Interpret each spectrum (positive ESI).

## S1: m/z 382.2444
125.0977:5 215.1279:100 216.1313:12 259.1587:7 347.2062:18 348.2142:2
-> Ion C17H36NO8+, likely [M+NH4]+ of C17H32O8; structure open. Some main peaks are unassigned, so the spectrum may be mixed. It comes off at 3.2 min.

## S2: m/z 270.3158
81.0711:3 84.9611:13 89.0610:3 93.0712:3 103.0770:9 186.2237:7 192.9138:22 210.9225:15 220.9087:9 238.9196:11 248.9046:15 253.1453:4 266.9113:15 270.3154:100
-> Tentative composition C18H40N+. The call may need more than this one scan. It comes off at 3.3 min.

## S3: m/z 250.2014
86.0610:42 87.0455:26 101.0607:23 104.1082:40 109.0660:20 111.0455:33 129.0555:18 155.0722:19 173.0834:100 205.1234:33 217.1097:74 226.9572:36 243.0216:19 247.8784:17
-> Unassigned. It comes off at 3.7 min.

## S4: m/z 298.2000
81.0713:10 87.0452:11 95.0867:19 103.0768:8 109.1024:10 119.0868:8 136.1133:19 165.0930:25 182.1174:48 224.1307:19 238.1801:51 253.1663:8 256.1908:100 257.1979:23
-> Precursor loses C2H2O to 256.1908, C2H4O2 to 238.1801. It comes off at 4.3 min.

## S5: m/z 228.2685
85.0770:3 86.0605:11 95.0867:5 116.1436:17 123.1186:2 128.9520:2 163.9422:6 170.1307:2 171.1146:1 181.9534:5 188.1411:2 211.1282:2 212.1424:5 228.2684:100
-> The ion is C15H34N+. It comes off at 4.4 min.

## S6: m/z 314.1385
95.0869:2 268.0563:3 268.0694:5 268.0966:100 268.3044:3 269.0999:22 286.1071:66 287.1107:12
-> Tentative composition C18H20NO4+. It comes off at 4.7 min.

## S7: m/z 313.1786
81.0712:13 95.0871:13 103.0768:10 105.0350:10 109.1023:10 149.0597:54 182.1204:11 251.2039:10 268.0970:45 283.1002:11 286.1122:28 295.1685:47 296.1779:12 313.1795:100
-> Tentative composition C18H26NaO3+. This ion alone may not settle the call. It comes off at 5.0 min.

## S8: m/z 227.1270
81.0705:9[C6H9+] 83.0861:100[C6H11+] 84.0903:7 85.0654:11[C5H9O+] 90.9771:40 93.0713:4 95.0860:17[C7H11+] 97.1025:5[C7H13+] 99.0819:8 107.0871:4 109.1028:12 121.1014:6[C9H13+] 135.1187:7 158.0813:7
-> Ion C12H19O4+, likely [M+H]+ of C12H18O4; structure open. This scan alone may not settle the call. It comes off at 5.2 min.

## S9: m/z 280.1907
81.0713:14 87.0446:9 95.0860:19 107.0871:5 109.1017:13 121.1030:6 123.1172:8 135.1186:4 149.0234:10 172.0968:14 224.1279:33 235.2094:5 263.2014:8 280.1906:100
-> Tentative composition C16H26NO3+. This ion alone may not settle the call. It comes off at 5.2 min.

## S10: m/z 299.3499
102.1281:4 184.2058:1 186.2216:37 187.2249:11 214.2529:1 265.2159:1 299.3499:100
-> The ion is C20H44N+. Likely class: Organonitrogen compounds. The selected precursor is its M+1 isotope peak. It comes off at 5.2 min.

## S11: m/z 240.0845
81.0712:7 83.0861:9[C6H11+] 87.0445:67[C4H7O2+] 95.0859:9[C7H11+] 97.1016:8[C7H13+] 109.1017:5[C8H13+] 111.1182:4 123.1170:5 149.1328:5 158.0811:24[C7H12NO3+ loss of C2H3NaO2] 172.0966:100[C8H14NO3+ loss of CHNaO2] 173.1003:9 205.1983:5 240.0838:9[C9H15NNaO5+ (precursor)]
-> Tentative composition C9H15NNaO5+. This ion alone may not settle the call. It comes off at 5.6 min.

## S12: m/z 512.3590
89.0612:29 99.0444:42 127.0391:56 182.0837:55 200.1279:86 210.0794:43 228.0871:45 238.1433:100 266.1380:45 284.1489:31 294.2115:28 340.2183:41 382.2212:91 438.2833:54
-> By mass alone: 99.0444 C5H7O2+. It comes off at 5.7 min.

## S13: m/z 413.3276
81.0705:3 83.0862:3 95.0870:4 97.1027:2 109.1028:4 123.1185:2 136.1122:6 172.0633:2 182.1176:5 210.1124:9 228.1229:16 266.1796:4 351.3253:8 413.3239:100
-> By mass alone: 136.1122 C9H14N+, 83.0862 C6H11+, 81.0705 C6H9+. It comes off at 5.8 min.

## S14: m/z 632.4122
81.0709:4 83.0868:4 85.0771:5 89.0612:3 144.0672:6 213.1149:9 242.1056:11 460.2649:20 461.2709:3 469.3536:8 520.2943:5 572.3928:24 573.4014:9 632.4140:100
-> Precursor loses C2H4O2 to 572.3928. It comes off at 5.8 min.

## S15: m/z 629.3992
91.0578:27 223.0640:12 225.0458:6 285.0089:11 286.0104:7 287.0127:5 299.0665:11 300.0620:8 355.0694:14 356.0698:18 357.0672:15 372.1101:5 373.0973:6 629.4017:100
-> Tentative composition C35H58NaO8+. This ion alone may not settle the call. It comes off at 5.9 min.

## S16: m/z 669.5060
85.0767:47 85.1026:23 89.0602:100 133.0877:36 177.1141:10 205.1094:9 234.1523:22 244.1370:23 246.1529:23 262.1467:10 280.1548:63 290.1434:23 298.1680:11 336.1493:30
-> By mass alone: 89.0602 C4H9O2+, 85.0767 C4H9N2+. It comes off at 5.9 min.

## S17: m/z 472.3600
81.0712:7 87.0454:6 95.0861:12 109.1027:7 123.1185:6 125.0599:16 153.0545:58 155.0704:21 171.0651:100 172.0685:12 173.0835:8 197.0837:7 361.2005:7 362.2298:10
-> By mass alone: 125.0599 C7H9O2+, 95.0861 C7H11+. It comes off at 6.0 min.

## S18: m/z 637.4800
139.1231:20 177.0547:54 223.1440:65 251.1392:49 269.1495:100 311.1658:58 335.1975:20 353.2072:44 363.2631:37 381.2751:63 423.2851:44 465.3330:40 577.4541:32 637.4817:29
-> By mass alone: 139.1231 C8H15N2+. Candidate ion formulas, none certain: C36H65N2O7+, score 0.10. It comes off at 6.0 min.

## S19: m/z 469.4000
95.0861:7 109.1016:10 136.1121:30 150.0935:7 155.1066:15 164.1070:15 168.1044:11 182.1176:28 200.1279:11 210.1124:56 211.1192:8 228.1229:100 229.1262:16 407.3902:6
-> Candidate ion formulas, none certain: C27H53N2O4+, score 0.77. If right, neutral C27H52N2O4, [M+H]+. Assuming C27H53N2O4+: fragments: 228.1229 C11H18NO4+, 210.1124 C11H16NO3+, 200.1279 C10H18NO3+, 182.1176 C10H16NO2+, 164.1070 C10H14NO+, 155.1066 C9H15O2+, 136.1121 C9H14N+, 109.1016 C8H13+, 95.0861 C7H11+. It comes off at 6.0 min.

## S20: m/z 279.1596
95.0870:2 149.0233:100[C8H5O3+] 150.0266:11 167.0365:4 172.0988:2 173.0832:2 219.0602:3 279.1622:2[C16H23O4+ (precursor)]
-> Tentatively Dibutyl phthalate, CCCCOC(=O)c1ccccc1C(=O)OCCCC or a related isomer (C16H22O4, [M+H]+). Likely class: Benzene and substituted derivatives. It comes off at 6.0 min.
Structure candidates for C16H22O4 [M+H]+, most likely first: Dibutyl phthalate, CCCCOC(=O)c1ccccc1C(=O)OCCCC, p=61%; Diisobutyl phthalate, CC(C)COC(=O)c1ccccc1C(=O)OCC(C)C, p=11%; something else, p=28%

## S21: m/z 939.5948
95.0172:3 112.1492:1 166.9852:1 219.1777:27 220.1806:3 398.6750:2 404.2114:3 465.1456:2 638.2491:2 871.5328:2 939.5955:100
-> Tentative composition C56H84NaO10+. This ion alone may not settle the call. It comes off at 6.1 min.

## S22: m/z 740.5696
93.0710:8[C7H9+] 94.0666:19 95.0866:10[C7H11+] 119.0870:18 121.1028:6 133.1020:6[C10H13+] 260.2371:100[C18H30N+] 261.2454:18[C18H31N+•] 262.2528:89[C18H32N+] 263.2608:8 278.2514:7 542.5044:17 544.5212:9 560.5087:13
-> Tentative composition C42H78NO9+. It comes off at 6.4 min.

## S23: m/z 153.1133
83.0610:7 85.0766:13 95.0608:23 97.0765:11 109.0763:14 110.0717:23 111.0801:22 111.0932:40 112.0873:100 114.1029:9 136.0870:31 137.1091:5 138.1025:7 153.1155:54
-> Precursor loses NH3 to 136.0870. By mass alone: 138.1025 C7H12N3+, 136.0870 C7H10N3+, 114.1029 C5H12N3+, 112.0873 C5H10N3+, 110.0717 C5H8N3+, 109.0763 C6H9N2+, 97.0765 C5H9N2+, 95.0608 C5H7N2+, 85.0766 C4H9N2+, 83.0610 C4H7N2+. It comes off at 6.7 min.

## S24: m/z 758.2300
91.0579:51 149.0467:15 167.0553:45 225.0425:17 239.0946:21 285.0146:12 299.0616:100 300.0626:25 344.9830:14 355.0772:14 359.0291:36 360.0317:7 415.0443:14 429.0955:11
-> Reads as siloxane background ion. It comes off at 7.4 min.

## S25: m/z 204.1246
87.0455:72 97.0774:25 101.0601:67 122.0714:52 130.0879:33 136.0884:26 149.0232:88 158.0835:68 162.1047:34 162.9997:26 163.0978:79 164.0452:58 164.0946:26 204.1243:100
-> Tentative composition C9H18NO4+. Some main peaks are unassigned, so the spectrum may be mixed. It comes off at 7.6 min.

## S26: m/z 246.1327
86.0613:4[C4H8NO+] 87.0446:100[C4H7O2+] 101.0601:54[C5H9O2+] 114.0920:7[C6H12NO+] 122.0730:4 124.0883:17 137.0820:19[C5H13O4+] 161.0822:28[C7H13O4+ loss of C4H7NO] 162.9987:4 172.0965:57[C8H14NO3+ loss of C3H6O2] 173.1016:4 179.0952:18[C10H13NO2+•] 186.1124:43[C9H16NO3+ loss of C2H4O2] 220.1217:6
-> Ion C11H20NO5+, likely [M+H]+ of C11H19NO5; structure open. It comes off at 7.6 min.
Structure candidates for C11H19NO5 [M+H]+, most likely first: CCC(=O)OCCN(CCOC(C)=O)C(C)=O (in silico), p=14%; CCC(=O)N(CCOC(C)=O)CCOC(C)=O (in silico), p=5%; something else, p=81%

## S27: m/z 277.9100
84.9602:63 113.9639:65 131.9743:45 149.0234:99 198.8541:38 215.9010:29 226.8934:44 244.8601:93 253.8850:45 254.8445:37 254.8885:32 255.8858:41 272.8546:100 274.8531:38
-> Reads as inorganic or metal-containing ion. It comes off at 7.8 min.

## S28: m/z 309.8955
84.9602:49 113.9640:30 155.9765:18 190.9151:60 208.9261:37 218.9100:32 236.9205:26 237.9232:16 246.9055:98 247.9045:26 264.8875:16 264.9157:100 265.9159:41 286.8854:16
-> Reads as inorganic or metal-containing ion. It comes off at 7.9 min.

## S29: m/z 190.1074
87.0446:100[C4H7O2+] 88.0479:5 105.9633:16 116.9664:12 121.9678:6 123.9658:3 130.0863:34[C6H12NO2+ loss of C2H4O2] 139.9821:18 149.9548:4 166.9836:5 167.9647:5 167.9794:30 168.9804:3 190.1075:10[C8H16NO4+ (precursor)]
-> The ion is C8H16NO4+. Likely class: Carboxylic acids and derivatives. This scan alone may not settle the call. It comes off at 8.1 min.

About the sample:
Sample origin: Zea mays
Acquired on: Q-Exactive
Sample metadata: method: Q-Exactive LC-MS/MS
Dataset: 3D-Maize I
MassIVE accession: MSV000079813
